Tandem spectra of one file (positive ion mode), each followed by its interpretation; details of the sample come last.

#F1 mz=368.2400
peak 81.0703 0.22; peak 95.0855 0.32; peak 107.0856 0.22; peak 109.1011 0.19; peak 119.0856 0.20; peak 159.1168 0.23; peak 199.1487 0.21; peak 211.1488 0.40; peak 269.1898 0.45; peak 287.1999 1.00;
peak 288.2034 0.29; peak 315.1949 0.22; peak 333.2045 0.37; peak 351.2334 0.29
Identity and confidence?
C20H34NO5+; most likely C20H30O5 as [M+NH4]+. No structure assigned. Observed at 248 s.
Fragment ions: m/z 81.0703 C6H9+; m/z 95.0855 C7H11+; m/z 107.0856 C8H11+; m/z 109.1011 C8H13+; m/z 119.0856 C9H11+; m/z 159.1168 C12H15+; m/z 199.1487 C15H19+; m/z 269.1898 C19H25O+ (CH9NO4 lost); m/z 287.1999 C19H27O2+ (CH7NO3 lost); m/z 315.1949 C20H27O3+ (2 H2O + NH3 lost); m/z 333.2045 C20H29O4+ (H2O + NH3 lost)

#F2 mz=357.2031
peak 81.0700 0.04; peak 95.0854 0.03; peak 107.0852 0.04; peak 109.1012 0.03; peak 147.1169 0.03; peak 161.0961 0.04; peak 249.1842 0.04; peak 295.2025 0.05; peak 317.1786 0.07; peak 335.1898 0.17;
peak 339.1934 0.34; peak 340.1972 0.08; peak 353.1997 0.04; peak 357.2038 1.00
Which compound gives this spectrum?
C20H30NaO4+; most likely C20H30O4 as [M+Na]+. No structure assigned. Observed at 248 s.
Fragment ions: m/z 81.0700 C6H9+; m/z 95.0854 C7H11+; m/z 107.0852 C8H11+; m/z 109.1012 C8H13+; m/z 147.1169 C11H15+; m/z 161.0961 C11H13O+; m/z 295.2025 C19H28NaO+ (CH2O3 lost); m/z 339.1934 C20H28NaO3+ (H2O lost); m/z 357.2038 precursor

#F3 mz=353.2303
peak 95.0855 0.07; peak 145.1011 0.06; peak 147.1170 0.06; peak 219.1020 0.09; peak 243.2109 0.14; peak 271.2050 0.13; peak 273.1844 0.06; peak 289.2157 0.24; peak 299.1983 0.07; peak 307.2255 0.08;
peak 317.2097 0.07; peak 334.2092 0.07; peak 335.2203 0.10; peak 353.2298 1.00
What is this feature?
Tentative composition C20H33O5+. Observed at 249 s.
Fragment ions: m/z 95.0855 C7H11+; m/z 145.1011 C11H13+; m/z 147.1170 C11H15+; m/z 243.2109 C18H27+; m/z 271.2050 C19H27O+ (CH6O4 lost); m/z 273.1844 C18H25O2+ (C2H8O3 lost); m/z 289.2157 C19H29O2+ (CH2O2 + H2O lost); m/z 307.2255 C19H31O3+ (CH2O2 lost); m/z 317.2097 C20H29O3+ (2 H2O lost); m/z 335.2203 C20H31O4+ (H2O lost); m/z 353.2298 precursor

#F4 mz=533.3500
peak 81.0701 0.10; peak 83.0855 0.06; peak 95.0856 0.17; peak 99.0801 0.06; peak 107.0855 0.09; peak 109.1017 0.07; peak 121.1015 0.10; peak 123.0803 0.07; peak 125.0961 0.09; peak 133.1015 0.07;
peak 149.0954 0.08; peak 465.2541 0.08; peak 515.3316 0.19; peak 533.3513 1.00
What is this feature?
Low-mass fragments fit 133.1015 C10H13+, 121.1015 C9H13+, 109.1017 C8H13+, 107.0855 C8H11+, 95.0856 C7H11+, 83.0855 C6H11+, 81.0701 C6H9+. Formula: undetermined. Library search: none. Observed at 249 s.

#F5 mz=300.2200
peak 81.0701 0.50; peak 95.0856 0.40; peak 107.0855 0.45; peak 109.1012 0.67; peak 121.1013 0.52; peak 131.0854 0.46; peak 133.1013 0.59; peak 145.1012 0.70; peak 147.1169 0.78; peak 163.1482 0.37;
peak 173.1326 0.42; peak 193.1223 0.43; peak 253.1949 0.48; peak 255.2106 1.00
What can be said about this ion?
Low-mass fragments fit 163.1482 C12H19+, 121.1013 C9H13+, 109.1012 C8H13+, 107.0855 C8H11+, 95.0856 C7H11+, 81.0701 C6H9+. Formula: undetermined. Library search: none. Observed at 251 s.

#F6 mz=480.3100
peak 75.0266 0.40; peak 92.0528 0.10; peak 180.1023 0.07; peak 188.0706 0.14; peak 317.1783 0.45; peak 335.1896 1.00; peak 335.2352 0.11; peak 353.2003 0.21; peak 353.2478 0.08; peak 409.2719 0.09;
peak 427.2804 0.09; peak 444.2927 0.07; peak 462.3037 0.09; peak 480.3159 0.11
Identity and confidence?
C27H46NO4S+; most likely C27H45NO4S as [M+H]+. No structure assigned. This scan alone may not settle the call. Observed at 251 s.
Fragment ions: m/z 75.0266 C3H7S+; m/z 92.0528 C3H10NS+; m/z 180.1023 C10H14NO2+; m/z 188.0706 C11H10NO2+; m/z 317.1783 C16H29O4S+; m/z 335.1896 C19H29NO2S+•; m/z 335.2352 C24H31O+; m/z 353.2003 C19H31NO3S+•; m/z 353.2478 C24H33O2+; m/z 444.2927 C27H42NO2S+ (2 H2O lost); m/z 462.3037 C27H44NO3S+ (H2O lost); m/z 480.3159 precursor
Possible structures for C27H45NO4S [M+H]+ (probability): CSCCNC(=O)C=CC(C)C1CCC2C3C(O)C(O)C4CC(O)CCC4(C)C3CCC12C (in silico): 8%; CSCCNC(=O)CC=C(C)C1CCC2C3C(O)CC4CC(O)CCC4(C)C3CC(O)C12C (in silico): 3%; other: 89%

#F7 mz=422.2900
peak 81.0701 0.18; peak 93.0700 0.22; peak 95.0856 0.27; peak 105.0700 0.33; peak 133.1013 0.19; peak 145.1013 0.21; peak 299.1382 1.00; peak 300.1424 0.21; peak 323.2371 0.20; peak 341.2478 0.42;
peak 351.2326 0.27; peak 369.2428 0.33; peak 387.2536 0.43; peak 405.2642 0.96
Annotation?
C24H40NO5+; most likely C24H36O5 as [M+NH4]+. No structure assigned. Observed at 251 s.
Fragment ions: m/z 81.0701 C6H9+; m/z 93.0700 C7H9+; m/z 95.0856 C7H11+; m/z 105.0700 C8H9+; m/z 133.1013 C10H13+; m/z 145.1013 C11H13+; m/z 323.2371 C23H31O+ (CH9NO4 lost); m/z 341.2478 C23H33O2+ (CH7NO3 lost); m/z 351.2326 C24H31O2+ (H9NO3 lost); m/z 369.2428 C24H33O3+ (2 H2O + NH3 lost); m/z 387.2536 C24H35O4+ (H2O + NH3 lost); m/z 405.2642 C24H37O5+ (NH3 lost)

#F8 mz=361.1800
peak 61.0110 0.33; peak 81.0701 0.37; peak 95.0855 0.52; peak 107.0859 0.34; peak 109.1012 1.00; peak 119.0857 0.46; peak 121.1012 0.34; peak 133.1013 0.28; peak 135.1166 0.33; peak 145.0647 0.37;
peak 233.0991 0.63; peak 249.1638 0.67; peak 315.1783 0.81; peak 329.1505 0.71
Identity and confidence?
Low-mass fragments fit 135.1166 C10H15+, 133.1013 C10H13+, 121.1012 C9H13+, 119.0857 C9H11+, 109.1012 C8H13+, 107.0859 C8H11+, 95.0855 C7H11+, 81.0701 C6H9+. Formula: undetermined. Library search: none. Observed at 252 s.

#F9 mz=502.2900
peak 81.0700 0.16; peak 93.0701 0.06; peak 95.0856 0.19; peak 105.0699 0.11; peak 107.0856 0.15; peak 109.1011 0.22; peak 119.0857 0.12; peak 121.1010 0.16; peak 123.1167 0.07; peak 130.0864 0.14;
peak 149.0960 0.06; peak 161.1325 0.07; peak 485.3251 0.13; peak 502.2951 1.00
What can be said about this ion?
Low-mass fragments fit 161.1325 C12H17+, 123.1167 C9H15+, 121.1010 C9H13+, 119.0857 C9H11+, 109.1011 C8H13+, 107.0856 C8H11+, 105.0699 C8H9+, 95.0856 C7H11+, 93.0701 C7H9+, 81.0700 C6H9+. Ranked ion formulas (unconfirmed): C25H45NO7P+ (94% of fragment height). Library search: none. Observed at 252 s.

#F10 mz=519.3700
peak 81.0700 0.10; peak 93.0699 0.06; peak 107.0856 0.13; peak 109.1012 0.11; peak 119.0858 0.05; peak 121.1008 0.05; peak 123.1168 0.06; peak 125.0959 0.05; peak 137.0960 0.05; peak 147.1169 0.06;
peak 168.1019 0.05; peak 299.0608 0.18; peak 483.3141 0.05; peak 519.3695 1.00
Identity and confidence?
Low-mass fragments fit 147.1169 C11H15+, 123.1168 C9H15+, 121.1008 C9H13+, 119.0858 C9H11+, 109.1012 C8H13+, 107.0856 C8H11+, 93.0699 C7H9+, 81.0700 C6H9+. Formula: undetermined. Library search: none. Observed at 253 s.

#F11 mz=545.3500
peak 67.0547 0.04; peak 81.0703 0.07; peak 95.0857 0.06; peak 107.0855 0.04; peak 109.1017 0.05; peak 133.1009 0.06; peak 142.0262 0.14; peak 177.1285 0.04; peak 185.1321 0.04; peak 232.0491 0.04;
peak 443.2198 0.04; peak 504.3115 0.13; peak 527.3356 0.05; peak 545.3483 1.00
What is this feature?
Tentative composition C32H49O7+. This scan alone may not settle the call. Observed at 253 s.
Fragment ions: m/z 67.0547 C5H7+; m/z 81.0703 C6H9+; m/z 95.0857 C7H11+; m/z 107.0855 C8H11+; m/z 109.1017 C8H13+; m/z 133.1009 C10H13+; m/z 142.0262 C6H6O4+•; m/z 177.1285 C12H17O+; m/z 185.1321 C14H17+; m/z 504.3115 C29H44O7+•; m/z 527.3356 C32H47O6+ (H2O lost); m/z 545.3483 precursor

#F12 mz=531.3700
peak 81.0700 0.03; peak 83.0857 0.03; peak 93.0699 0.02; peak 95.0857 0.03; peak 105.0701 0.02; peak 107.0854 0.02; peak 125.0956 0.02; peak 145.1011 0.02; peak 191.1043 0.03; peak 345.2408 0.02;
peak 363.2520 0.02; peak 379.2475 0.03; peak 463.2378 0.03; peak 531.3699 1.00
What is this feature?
Tentative composition C32H51O6+. This scan alone may not settle the call. Observed at 254 s.
Fragment ions: m/z 81.0700 C6H9+; m/z 83.0857 C6H11+; m/z 93.0699 C7H9+; m/z 95.0857 C7H11+; m/z 105.0701 C8H9+; m/z 107.0854 C8H11+; m/z 125.0956 C8H13O+; m/z 145.1011 C11H13+; m/z 345.2408 C22H33O3+; m/z 363.2520 C22H35O4+; m/z 379.2475 C22H35O5+; m/z 531.3699 precursor

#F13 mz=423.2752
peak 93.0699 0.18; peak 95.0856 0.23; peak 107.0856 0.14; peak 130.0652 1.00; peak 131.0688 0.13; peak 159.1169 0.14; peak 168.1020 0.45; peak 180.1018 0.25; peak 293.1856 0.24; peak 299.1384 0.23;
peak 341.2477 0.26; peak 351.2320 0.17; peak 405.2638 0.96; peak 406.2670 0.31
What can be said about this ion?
Tentative composition C24H39O6+. This ion alone may not settle the call. Observed at 254 s.
Fragment ions: m/z 93.0699 C7H9+; m/z 95.0856 C7H11+; m/z 107.0856 C8H11+; m/z 159.1169 C12H15+; m/z 341.2477 C23H33O2+ (CH6O4 lost); m/z 351.2320 C24H31O2+ (H8O4 lost); m/z 405.2638 C24H37O5+ (H2O lost)

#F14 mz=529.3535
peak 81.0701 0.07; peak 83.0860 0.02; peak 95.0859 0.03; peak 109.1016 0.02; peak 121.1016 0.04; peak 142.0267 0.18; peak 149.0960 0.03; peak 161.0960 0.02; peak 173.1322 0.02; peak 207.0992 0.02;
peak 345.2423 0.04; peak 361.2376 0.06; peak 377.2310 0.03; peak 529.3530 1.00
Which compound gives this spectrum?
Tentative composition C32H49O6+. This scan alone may not settle the call. Observed at 255 s.
Fragment ions: m/z 81.0701 C6H9+; m/z 83.0860 C6H11+; m/z 95.0859 C7H11+; m/z 109.1016 C8H13+; m/z 121.1016 C9H13+; m/z 142.0267 C6H6O4+•; m/z 149.0960 C10H13O+; m/z 161.0960 C11H13O+; m/z 173.1322 C13H17+; m/z 345.2423 C22H33O3+; m/z 361.2376 C22H33O4+; m/z 377.2310 C22H33O5+; m/z 529.3530 precursor

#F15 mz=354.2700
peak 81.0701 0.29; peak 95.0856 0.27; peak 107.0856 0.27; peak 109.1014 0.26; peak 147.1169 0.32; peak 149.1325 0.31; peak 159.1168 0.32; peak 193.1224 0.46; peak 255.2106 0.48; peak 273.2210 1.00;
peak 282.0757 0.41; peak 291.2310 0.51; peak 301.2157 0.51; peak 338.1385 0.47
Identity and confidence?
Low-mass fragments fit 149.1325 C11H17+, 147.1169 C11H15+, 109.1014 C8H13+, 107.0856 C8H11+, 95.0856 C7H11+, 81.0701 C6H9+. Formula: undetermined. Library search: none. Observed at 255 s.

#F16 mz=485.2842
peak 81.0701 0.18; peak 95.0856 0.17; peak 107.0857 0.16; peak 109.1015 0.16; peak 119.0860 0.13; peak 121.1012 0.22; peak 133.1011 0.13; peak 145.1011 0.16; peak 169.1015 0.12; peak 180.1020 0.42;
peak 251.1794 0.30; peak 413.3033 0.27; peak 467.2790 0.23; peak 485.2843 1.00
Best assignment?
Tentative composition C27H42NaO6+. This scan alone may not settle the call. Observed at 258 s.
Fragment ions: m/z 81.0701 C6H9+; m/z 95.0856 C7H11+; m/z 107.0857 C8H11+; m/z 109.1015 C8H13+; m/z 119.0860 C9H11+; m/z 121.1012 C9H13+; m/z 133.1011 C10H13+; m/z 145.1011 C11H13+; m/z 169.1015 C13H13+; m/z 251.1794 C19H23+; m/z 467.2790 C27H40NaO5+ (H2O lost); m/z 485.2843 precursor

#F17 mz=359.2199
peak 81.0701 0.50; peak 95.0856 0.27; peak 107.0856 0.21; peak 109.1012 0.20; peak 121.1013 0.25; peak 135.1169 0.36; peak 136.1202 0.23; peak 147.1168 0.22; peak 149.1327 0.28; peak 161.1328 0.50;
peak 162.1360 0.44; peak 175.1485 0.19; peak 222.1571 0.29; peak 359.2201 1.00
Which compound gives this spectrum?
Tentative composition C22H31O4+. This scan alone may not settle the call. Observed at 259 s.
Fragment ions: m/z 81.0701 C6H9+; m/z 95.0856 C7H11+; m/z 107.0856 C8H11+; m/z 109.1012 C8H13+; m/z 121.1013 C9H13+; m/z 135.1169 C10H15+; m/z 147.1168 C11H15+; m/z 149.1327 C11H17+; m/z 161.1328 C12H17+; m/z 175.1485 C13H19+; m/z 359.2201 precursor

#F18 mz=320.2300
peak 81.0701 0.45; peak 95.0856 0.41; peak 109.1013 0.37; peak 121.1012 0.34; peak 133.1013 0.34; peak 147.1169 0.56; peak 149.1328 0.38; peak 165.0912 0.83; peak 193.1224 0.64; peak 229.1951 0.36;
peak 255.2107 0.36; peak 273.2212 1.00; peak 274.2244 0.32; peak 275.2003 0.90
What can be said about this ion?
Tentatively Steviol, C=C1CC23CCC4C(C)(C(=O)O)CCCC4(C)C2CCC1(O)C3 (C20H30O3, [M+H]+). What was isolated is the M+1 isotope of that ion. Observed at 259 s.

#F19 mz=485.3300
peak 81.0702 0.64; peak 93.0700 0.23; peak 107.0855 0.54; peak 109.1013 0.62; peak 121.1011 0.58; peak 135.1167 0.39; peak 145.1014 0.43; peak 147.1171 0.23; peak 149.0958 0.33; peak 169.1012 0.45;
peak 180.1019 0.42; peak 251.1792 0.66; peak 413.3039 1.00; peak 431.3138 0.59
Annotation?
Low-mass fragments fit 169.1012 C13H13+, 147.1171 C11H15+, 145.1014 C11H13+, 135.1167 C10H15+, 121.1011 C9H13+, 109.1013 C8H13+, 107.0855 C8H11+, 93.0700 C7H9+, 81.0702 C6H9+. Formula: undetermined. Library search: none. Observed at 259 s.

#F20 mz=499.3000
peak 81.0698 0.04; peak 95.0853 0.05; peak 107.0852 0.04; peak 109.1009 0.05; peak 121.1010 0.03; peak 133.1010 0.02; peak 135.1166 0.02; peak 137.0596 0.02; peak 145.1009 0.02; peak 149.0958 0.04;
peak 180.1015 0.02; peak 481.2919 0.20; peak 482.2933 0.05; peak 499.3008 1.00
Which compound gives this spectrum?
C28H44NaO6+; most likely C28H44O6 as [M+Na]+. No structure assigned. Observed at 259 s.
Fragment ions: m/z 81.0698 C6H9+; m/z 95.0853 C7H11+; m/z 107.0852 C8H11+; m/z 109.1009 C8H13+; m/z 121.1010 C9H13+; m/z 133.1010 C10H13+; m/z 135.1166 C10H15+; m/z 137.0596 C8H9O2+; m/z 145.1009 C11H13+; m/z 149.0958 C10H13O+; m/z 481.2919 C28H42NaO5+ (H2O lost); m/z 499.3008 precursor

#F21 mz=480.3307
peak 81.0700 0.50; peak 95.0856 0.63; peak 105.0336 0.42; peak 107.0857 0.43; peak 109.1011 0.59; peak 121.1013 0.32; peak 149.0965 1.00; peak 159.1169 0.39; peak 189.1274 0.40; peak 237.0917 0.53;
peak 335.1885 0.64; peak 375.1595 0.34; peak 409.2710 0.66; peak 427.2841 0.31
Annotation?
C27H46NO6+; most likely C27H42O6 as [M+NH4]+. No structure assigned. This scan alone may not settle the call. Observed at 260 s.
Fragment ions: m/z 81.0700 C6H9+; m/z 95.0856 C7H11+; m/z 105.0336 C7H5O+; m/z 107.0857 C8H11+; m/z 109.1011 C8H13+; m/z 121.1013 C9H13+; m/z 149.0965 C10H13O+; m/z 159.1169 C12H15+; m/z 189.1274 C13H17O+; m/z 237.0917 C16H13O2+; m/z 409.2710 C27H37O3+ (H9NO3 lost); m/z 427.2841 C27H39O4+ (2 H2O + NH3 lost)

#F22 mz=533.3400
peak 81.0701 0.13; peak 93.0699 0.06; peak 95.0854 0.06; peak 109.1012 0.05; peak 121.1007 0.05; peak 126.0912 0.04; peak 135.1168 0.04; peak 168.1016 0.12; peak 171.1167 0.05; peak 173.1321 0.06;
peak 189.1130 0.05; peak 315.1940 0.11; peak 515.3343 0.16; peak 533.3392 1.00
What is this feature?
Low-mass fragments fit 171.1167 C13H15+, 135.1168 C10H15+, 109.1012 C8H13+, 95.0854 C7H11+, 93.0699 C7H9+, 81.0701 C6H9+. Ranked ion formulas (unconfirmed): C30H49N2O4S+ (96% of fragment height). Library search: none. Observed at 260 s.

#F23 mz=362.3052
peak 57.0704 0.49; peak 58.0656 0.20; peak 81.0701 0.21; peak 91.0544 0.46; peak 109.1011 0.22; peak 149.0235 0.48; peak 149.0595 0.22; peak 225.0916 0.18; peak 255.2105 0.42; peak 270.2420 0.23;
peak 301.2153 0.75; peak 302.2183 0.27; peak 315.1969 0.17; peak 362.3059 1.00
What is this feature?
Composition C23H40NO2+; not identified further. Observed at 261 s.
Fragment ions: m/z 57.0704 C4H9+; m/z 58.0656 C3H8N+; m/z 81.0701 C6H9+; m/z 91.0544 C7H7+; m/z 109.1011 C8H13+; m/z 149.0595 C9H9O2+; m/z 270.2420 C16H32NO2+ (C7H8 lost); m/z 362.3059 precursor

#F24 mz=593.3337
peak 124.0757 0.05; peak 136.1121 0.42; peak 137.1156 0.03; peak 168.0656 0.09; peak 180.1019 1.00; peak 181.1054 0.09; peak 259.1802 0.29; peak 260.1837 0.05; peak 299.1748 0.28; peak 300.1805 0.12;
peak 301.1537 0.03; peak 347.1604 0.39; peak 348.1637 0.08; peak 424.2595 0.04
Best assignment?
Tentatively Urobilinogen, CCC1=C(C)C(Cc2[nH]c(Cc3[nH]c(CC4NC(=O)C(C)=C4CC)c(C)c3CCC(=O)O)c(CCC(=O)O)c2C)NC1=O (C33H44N4O6, [M+H]+). Observed at 261 s.
Fragment ions: m/z 124.0757 C7H10NO+; m/z 136.1121 C9H14N+; m/z 168.0656 C8H10NO3+; m/z 180.1019 C10H14NO2+; m/z 259.1802 C16H23N2O+; m/z 299.1748 C18H23N2O2+; m/z 347.1604 C18H23N2O5+; m/z 424.2595 C25H34N3O3+
Possible structures for C33H44N4O6 [M+H]+ (probability): Urobilinogen, CCC1=C(C)C(Cc2[nH]c(Cc3[nH]c(CC4NC(=O)C(C)=C4CC)c(C)c3CCC(=O)O)c(CCC(=O)O)c2C)NC1=O: 61%; CCC1=C(C)C(Cc2[nH]c(Cc3[nH]c(CC4NC(=O)C(CC)=C4C)c(C)c3CCC(=O)O)c(CCC(=O)O)c2C)NC1=O: 8%; other: 31%

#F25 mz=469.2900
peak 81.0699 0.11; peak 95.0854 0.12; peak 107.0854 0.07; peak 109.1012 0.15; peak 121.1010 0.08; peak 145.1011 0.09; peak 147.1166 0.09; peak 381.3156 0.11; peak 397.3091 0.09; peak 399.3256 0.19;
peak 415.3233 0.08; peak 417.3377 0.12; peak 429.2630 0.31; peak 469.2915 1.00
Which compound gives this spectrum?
Tentative composition C27H42NaO5+. This ion alone may not settle the call. Observed at 262 s.
Fragment ions: m/z 81.0699 C6H9+; m/z 95.0854 C7H11+; m/z 107.0854 C8H11+; m/z 109.1012 C8H13+; m/z 121.1010 C9H13+; m/z 145.1011 C11H13+; m/z 147.1166 C11H15+; m/z 469.2915 precursor

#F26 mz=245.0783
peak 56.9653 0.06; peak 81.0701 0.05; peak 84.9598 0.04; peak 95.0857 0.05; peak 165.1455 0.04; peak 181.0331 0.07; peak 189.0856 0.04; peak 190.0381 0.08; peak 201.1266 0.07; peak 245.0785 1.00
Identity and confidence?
Tentative composition C12H14NaO4+. Observed at 263 s.

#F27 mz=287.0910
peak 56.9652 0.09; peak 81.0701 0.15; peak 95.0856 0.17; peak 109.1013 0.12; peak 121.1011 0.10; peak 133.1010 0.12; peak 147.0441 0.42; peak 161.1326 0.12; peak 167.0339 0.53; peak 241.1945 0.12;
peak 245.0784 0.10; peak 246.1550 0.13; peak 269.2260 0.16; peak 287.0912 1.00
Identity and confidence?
Likely Sakuranetin, COc1cc(O)c2c(c1)OC(c1ccc(O)cc1)CC2=O or a close isomer (C16H14O5, [M+H]+). Observed at 263 s.

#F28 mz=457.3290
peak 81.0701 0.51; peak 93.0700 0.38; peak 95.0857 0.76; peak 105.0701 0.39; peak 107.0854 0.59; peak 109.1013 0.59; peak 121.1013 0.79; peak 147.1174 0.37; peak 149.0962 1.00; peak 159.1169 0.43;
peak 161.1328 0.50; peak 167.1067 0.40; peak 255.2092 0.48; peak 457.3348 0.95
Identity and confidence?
Tentative composition C29H45O4+. This ion alone may not settle the call. Observed at 263 s.
Fragment ions: m/z 81.0701 C6H9+; m/z 93.0700 C7H9+; m/z 95.0857 C7H11+; m/z 105.0701 C8H9+; m/z 107.0854 C8H11+; m/z 109.1013 C8H13+; m/z 121.1013 C9H13+; m/z 147.1174 C11H15+; m/z 149.0962 C10H13O+; m/z 159.1169 C12H15+; m/z 161.1328 C12H17+; m/z 167.1067 C10H15O2+; m/z 255.2092 C19H27+; m/z 457.3348 precursor

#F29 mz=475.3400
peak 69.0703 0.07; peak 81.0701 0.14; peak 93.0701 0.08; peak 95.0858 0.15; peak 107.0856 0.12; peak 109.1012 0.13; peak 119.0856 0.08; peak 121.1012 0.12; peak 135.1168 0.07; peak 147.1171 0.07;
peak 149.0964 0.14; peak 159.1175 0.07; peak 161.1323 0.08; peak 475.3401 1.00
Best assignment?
Tentative composition C29H47O5+. Observed at 264 s.
Fragment ions: m/z 69.0703 C5H9+; m/z 81.0701 C6H9+; m/z 93.0701 C7H9+; m/z 95.0858 C7H11+; m/z 107.0856 C8H11+; m/z 109.1012 C8H13+; m/z 119.0856 C9H11+; m/z 121.1012 C9H13+; m/z 135.1168 C10H15+; m/z 147.1171 C11H15+; m/z 149.0964 C10H13O+; m/z 159.1175 C12H15+; m/z 161.1323 C12H17+; m/z 475.3401 precursor

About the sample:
Sample origin: Rattus norvegicus
Mass spectrometer: Q Exactive
Preparation in this study: Fecal pellets (50 mg) extracted with 50% MeOH, bead homogenized, lyophilized, resuspended in 50% MeOH; Vanquish UHPLC Kinetex C18, Q Exactive, positive mode, MS/MS.
Study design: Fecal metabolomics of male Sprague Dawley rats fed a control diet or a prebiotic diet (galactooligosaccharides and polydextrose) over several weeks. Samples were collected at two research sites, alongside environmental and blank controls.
Material: feces
Title: ONR RatStudy
Accession: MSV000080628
